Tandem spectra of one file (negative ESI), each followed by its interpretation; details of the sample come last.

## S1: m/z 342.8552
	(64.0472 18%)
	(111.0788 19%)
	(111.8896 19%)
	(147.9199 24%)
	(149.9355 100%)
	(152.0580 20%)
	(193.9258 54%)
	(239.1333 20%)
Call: Likely inorganic or metal-containing ion. A better scan would help confirm this. Elutes at 350 s. Energy setting: 21.5.

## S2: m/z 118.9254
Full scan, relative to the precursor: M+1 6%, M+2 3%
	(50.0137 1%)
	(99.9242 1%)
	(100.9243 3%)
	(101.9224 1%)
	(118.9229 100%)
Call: Likely inorganic or metal-containing ion. Elutes at 350 s. Energy setting: 21.5.

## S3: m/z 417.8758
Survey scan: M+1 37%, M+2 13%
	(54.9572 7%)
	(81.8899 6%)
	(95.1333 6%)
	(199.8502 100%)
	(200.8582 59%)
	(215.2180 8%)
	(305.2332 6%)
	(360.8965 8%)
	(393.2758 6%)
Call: Likely inorganic or metal-containing ion. A better scan would help confirm this. Elutes at 351 s. Energy setting: 21.5.

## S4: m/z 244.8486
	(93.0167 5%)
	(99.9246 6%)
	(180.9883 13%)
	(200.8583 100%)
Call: Likely inorganic or metal-containing ion. A better scan would help confirm this. Elutes at 351 s. Energy setting: 21.5.

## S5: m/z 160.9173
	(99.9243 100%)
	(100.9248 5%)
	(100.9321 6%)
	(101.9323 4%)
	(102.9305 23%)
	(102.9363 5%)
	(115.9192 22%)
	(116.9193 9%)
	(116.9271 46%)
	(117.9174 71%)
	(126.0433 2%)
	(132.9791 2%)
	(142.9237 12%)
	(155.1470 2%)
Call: Likely inorganic or metal-containing ion. The spectrum may be mixed. Elutes at 351 s. Energy setting: 21.5.

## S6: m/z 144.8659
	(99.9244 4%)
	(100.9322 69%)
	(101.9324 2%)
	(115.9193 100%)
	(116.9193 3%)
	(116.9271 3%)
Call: Likely inorganic or metal-containing ion. The spectrum may be mixed. Elutes at 351 s. Energy setting: 21.5.

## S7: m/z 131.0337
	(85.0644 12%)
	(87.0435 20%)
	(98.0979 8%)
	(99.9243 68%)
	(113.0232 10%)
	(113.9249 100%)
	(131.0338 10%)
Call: No annotation. The spectrum may be mixed. Elutes at 351 s. Energy setting: 21.5.

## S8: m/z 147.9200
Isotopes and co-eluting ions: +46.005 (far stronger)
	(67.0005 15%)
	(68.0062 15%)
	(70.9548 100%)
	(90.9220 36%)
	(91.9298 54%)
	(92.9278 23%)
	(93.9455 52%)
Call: Likely inorganic or metal-containing ion. A better scan would help confirm this. Elutes at 352 s. Energy setting: 21.5.

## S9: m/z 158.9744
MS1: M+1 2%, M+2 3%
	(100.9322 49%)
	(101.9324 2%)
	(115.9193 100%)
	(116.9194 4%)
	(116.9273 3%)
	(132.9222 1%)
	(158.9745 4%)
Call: Likely inorganic or metal-containing ion. Elutes at 352 s. Energy setting: 21.5.

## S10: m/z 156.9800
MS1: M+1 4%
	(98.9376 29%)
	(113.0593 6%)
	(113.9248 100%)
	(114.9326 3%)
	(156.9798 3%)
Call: Likely inorganic or metal-containing ion. Elutes at 353 s. Energy setting: 21.5.

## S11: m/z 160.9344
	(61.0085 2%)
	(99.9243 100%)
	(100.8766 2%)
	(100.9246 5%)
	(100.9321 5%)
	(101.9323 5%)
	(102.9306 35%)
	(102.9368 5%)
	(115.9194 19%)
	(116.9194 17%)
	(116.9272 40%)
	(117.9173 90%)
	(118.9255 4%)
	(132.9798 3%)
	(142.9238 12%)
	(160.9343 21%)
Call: Likely inorganic or metal-containing ion. The spectrum may be mixed. Elutes at 354 s. Energy setting: 21.5.

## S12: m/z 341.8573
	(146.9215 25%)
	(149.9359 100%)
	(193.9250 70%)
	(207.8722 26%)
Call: Likely inorganic or metal-containing ion. Elutes at 354 s. Energy setting: 21.5.

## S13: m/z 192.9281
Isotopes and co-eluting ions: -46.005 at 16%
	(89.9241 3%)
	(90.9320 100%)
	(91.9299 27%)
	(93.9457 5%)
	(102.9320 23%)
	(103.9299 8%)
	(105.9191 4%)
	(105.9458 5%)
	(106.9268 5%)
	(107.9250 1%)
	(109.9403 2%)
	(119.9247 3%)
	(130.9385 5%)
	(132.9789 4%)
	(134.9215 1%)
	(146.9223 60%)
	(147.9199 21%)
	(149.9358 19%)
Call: Likely inorganic or metal-containing ion. Elutes at 354 s. Energy setting: 21.5.

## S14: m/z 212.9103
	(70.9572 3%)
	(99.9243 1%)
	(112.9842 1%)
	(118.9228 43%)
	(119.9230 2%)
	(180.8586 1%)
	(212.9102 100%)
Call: Likely inorganic or metal-containing ion. Elutes at 354 s. Energy setting: 21.5.

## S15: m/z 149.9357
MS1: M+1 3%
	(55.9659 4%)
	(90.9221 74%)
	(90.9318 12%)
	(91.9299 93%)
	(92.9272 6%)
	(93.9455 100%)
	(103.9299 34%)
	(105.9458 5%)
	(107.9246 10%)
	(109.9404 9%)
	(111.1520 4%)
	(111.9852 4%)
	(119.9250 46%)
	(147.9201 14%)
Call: Likely inorganic or metal-containing ion. Elutes at 355 s. Energy setting: 21.5.

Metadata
Sample origin: Solanum lycopersicum
Mass spectrometer: Thermo Q Exactive Plus Orbitrap
Method: C30 reversed phase, negative mode
Treatment: hypoxia (48 h waterlogging)
Material: roots
Strain: Moneymaker
Extract: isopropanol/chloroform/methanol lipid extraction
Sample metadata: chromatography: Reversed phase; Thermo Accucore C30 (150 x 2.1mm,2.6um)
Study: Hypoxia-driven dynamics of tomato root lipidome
